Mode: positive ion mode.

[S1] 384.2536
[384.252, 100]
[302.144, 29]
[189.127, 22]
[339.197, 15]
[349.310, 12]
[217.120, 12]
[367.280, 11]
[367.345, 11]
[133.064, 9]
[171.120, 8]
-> Tentative composition C24H34NO3+. A better scan would help confirm this. Observed at 1.6 min.

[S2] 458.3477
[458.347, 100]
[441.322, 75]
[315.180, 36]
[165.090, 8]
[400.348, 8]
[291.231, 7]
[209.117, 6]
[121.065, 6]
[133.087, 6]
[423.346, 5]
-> Likely formula C25H44O6 ([M+NH4]+, ion C25H48NO6+). A better scan would help confirm this. Estimated probability 0.79. Observed at 1.6 min.
Ranked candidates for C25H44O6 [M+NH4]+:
  CCCCCCCCCc1ccc(OCCOCCOCCOCCOCCO)cc1 (0.14)
  CCCCCCC(C)(C)c1ccc(OCCOCCOCCOCCOCCO)cc1 (0.05)
  not listed (0.81)
Peaks:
  121.065: C8H9O+
  209.117: C12H17O3+
  315.180: C16H27O6+
  441.322: C25H45O6+ (NH3 lost)
  458.347: precursor

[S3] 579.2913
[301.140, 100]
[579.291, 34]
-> Tentative composition C32H44NaO8+. Estimated probability 0.72. Observed at 1.6 min.
Peaks:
  301.140: C16H22NaO4+
  579.291: precursor

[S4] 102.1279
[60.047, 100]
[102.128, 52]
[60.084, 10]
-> Tentative composition C6H16N+. Observed at 1.6 min.

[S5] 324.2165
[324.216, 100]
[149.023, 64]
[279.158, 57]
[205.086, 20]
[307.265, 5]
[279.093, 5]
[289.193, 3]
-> Ion formula C18H30NO4+; adduct and structure open. A better scan would help confirm this. Estimated probability 0.94. Observed at 1.6 min.
Peaks:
  149.023: C8H5O3+
  279.158: C16H23O4+ (C2H7N lost)
  324.216: precursor

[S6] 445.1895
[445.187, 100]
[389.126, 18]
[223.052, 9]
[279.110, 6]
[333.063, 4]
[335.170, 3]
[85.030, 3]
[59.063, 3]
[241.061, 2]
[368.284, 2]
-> Losses from the precursor: C4H8 to 389.126. Small ions: 85.030 C4H5O2+. Observed at 1.7 min.

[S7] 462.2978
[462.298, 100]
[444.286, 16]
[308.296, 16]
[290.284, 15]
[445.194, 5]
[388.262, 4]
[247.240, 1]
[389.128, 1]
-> Formula candidates: C23H45NO6P+ (76% of fragment height); C28H41NNaO3+ (82% of fragment height). The first would be C23H44NO6P as [M+H]+. If C23H45NO6P+: peaks explained: 444.286 C23H43NO5P+, 388.262 C20H39NO4P+, 308.296 C20H38NO+, 290.284 C20H36N+. Observed at 1.7 min.

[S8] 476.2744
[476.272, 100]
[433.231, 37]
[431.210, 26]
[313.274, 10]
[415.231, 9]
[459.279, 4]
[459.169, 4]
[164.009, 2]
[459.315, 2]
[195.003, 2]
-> Tentatively the lipid LPE 16:0 (C21H44NO7P, [M+Na]+). Estimated probability 0.65. Observed at 1.7 min.
Peaks:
  164.009: C2H8NNaO4P+
  195.003: C3H9NaO6P+
  313.274: C19H37O3+
  433.231: C19H39NaO7P+ (C2H5N lost)
  476.272: precursor

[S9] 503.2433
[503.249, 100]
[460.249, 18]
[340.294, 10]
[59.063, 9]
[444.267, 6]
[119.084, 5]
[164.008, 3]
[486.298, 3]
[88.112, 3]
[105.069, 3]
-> Small ions: 88.112 C5H14N+. Observed at 1.7 min.

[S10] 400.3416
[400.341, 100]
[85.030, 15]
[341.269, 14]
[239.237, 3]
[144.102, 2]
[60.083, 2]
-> Ion formula C23H46NO4+; adduct and structure open. Estimated probability 1.00. Observed at 1.7 min.
Peaks:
  144.102: C7H14NO2+
  239.237: C16H31O+
  341.269: C20H37O4+ (C3H9N lost)
  400.341: precursor

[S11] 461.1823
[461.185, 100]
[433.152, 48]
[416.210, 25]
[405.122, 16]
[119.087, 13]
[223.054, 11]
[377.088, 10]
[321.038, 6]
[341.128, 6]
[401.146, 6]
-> Losses from the precursor: C2H4 to 433.152, C4H8 to 405.122. Small ions: 119.087 C9H11+. Observed at 1.7 min.

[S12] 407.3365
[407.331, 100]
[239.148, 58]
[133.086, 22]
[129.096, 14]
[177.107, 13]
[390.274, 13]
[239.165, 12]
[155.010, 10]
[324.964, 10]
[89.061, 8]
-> Formula candidates: C22H47O6+ (34% of fragment height). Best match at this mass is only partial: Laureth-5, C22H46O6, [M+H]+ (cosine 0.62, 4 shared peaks). Observed at 1.7 min.

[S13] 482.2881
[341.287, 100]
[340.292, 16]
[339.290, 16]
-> Tentative composition C22H45NO8P+. A better scan would help confirm this. Observed at 1.7 min.

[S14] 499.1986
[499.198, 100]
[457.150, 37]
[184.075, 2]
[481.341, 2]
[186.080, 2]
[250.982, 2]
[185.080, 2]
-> Tentative composition C22H38NaO7P2+. This ion alone may not settle the call. Estimated probability 0.72. Observed at 1.7 min.
Peaks:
  185.080: C7H14NaO4+
  457.150: C19H32NaO7P2+ (C3H6 lost)
  499.198: precursor

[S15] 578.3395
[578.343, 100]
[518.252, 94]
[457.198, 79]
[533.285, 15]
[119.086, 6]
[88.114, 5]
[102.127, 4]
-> Losses from the precursor: C2H7N to 533.285. Small ions: 119.086 C9H11+. Observed at 1.8 min.

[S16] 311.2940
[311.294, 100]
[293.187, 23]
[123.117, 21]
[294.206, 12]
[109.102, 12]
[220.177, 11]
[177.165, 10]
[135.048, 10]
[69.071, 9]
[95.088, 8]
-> Tentative composition C20H39O2+. Observed at 1.8 min.

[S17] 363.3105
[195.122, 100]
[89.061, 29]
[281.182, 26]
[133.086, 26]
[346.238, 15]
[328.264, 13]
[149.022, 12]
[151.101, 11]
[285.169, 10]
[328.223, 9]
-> Formula candidates: C20H43O5+ (35% of fragment height). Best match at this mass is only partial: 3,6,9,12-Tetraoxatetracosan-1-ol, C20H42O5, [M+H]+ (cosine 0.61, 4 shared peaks). Observed at 1.8 min.

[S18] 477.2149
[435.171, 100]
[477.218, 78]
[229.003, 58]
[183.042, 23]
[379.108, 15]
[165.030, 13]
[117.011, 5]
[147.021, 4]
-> Tentative composition C22H39O7P2+. Estimated probability 0.74. Observed at 1.8 min.
Peaks:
  147.021: C5H8O3P+
  165.030: C5H10O4P+
  229.003: C5H11O6P2+
  379.108: C15H25O7P2+ (C7H14 lost)
  435.171: C19H33O7P2+ (C3H6 lost)
  477.218: precursor

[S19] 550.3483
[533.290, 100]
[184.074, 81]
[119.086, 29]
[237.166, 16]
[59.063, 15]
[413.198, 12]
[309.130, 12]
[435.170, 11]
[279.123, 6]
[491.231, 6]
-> Tentative composition C27H53NO8P+. A better scan would help confirm this. Observed at 1.8 min.

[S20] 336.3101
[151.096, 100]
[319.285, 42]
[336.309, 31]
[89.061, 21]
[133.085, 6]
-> [M+NH4]+ of C18H38O4; probably Triethylene Glycol Monododecyl Ether, CCCCCCCCCCCCOCCOCCOCCO or a near isomer. Estimated probability 0.80. Observed at 1.8 min.
Ranked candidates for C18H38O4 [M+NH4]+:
  Triethylene Glycol Monododecyl Ether, CCCCCCCCCCCCOCCOCCOCCO (0.80)
  2-[2-[2-(10-methylundecoxy)ethoxy]ethoxy]ethanol, CC(C)CCCCCCCCCOCCOCCOCCO (0.03)
  not listed (0.17)
Peaks:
  151.096: C6H15O4+
  319.285: C18H39O4+ (NH3 lost)
  336.309: precursor

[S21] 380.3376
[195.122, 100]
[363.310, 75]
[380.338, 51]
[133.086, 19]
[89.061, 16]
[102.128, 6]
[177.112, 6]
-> [M+NH4]+ of C20H42O5; probably 3,6,9,12-Tetraoxatetracosan-1-ol, CCCCCCCCCCCCOCCOCCOCCOCCO or a near isomer. Estimated probability 0.79. Observed at 1.8 min.
Ranked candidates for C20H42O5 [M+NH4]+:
  3,6,9,12-Tetraoxatetracosan-1-ol, CCCCCCCCCCCCOCCOCCOCCOCCO (0.79)
  2-[2-[2-[2-(3-methylundecoxy)ethoxy]ethoxy]ethoxy]ethanol, CCCCCCCCC(C)CCOCCOCCOCCOCCO (0.04)
  not listed (0.17)
Peaks:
  195.122: C8H19O5+
  363.310: C20H43O5+ (NH3 lost)
  380.338: precursor

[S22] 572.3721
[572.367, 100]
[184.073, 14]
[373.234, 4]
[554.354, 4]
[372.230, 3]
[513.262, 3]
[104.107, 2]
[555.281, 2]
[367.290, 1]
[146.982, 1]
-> Likely formula C30H54NO7P ([M+H]+, ion C30H55NO7P+). Estimated probability 0.76. Observed at 1.8 min.
Peaks:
  104.107: C5H14NO+
  184.073: C5H15NO4P+
  372.230: C19H35NO4P+
  373.234: C16H38O7P+
  572.367: precursor

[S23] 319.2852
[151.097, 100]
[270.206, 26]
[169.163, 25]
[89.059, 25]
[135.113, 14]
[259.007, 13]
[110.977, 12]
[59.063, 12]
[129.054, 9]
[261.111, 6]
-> Likely formula C18H38O4 ([M+H]+, ion C18H39O4+). A better scan would help confirm this. Estimated probability 0.72. Observed at 1.9 min.
Ranked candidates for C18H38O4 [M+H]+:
  Triethylene Glycol Monododecyl Ether, CCCCCCCCCCCCOCCOCCOCCO (0.20)
  not listed (0.80)
Peaks:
  151.097: C6H15O4+

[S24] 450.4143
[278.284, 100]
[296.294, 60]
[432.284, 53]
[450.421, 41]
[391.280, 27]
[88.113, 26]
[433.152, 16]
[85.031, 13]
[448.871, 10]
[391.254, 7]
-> Small ions: 88.113 C5H14N+. Observed at 1.9 min.

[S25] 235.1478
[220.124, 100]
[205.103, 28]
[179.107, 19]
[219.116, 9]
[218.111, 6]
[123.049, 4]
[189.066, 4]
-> Tentative composition C18H19+. May be an in-source fragment. Estimated probability 0.84. Observed at 1.9 min.
Peaks:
  219.116: C17H15+ (CH4 lost)
  220.124: C17H16+•

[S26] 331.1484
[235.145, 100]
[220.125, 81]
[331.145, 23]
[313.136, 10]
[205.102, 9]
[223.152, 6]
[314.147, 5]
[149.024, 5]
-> Formula candidates: C18H23N2O2S+ (82% of fragment height). Observed at 1.9 min.

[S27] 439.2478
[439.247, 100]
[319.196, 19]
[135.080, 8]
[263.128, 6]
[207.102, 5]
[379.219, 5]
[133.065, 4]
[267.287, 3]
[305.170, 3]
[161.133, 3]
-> Small ions: 161.133 C12H17+. Observed at 1.9 min.

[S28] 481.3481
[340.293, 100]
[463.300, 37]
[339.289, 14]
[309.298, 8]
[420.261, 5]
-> Ion formula C24H51NO6P+; adduct and structure open. The selected precursor is its M+1 isotope peak. Observed at 1.9 min.

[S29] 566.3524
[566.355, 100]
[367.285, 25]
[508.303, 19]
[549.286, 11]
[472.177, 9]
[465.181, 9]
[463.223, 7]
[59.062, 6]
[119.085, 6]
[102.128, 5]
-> Small ions: 119.085 C9H11+, 102.128 C6H16N+. Observed at 1.9 min.

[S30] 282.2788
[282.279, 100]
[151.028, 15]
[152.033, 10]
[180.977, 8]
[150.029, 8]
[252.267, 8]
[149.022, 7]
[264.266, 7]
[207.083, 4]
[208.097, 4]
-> Tentative composition C18H36NO+. Observed at 1.9 min.

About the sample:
Source: Mus musculus
Treatment: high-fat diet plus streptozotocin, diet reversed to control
Strain: C57BL/6
Time: 24 weeks of age
Material: sciatic nerve
Project: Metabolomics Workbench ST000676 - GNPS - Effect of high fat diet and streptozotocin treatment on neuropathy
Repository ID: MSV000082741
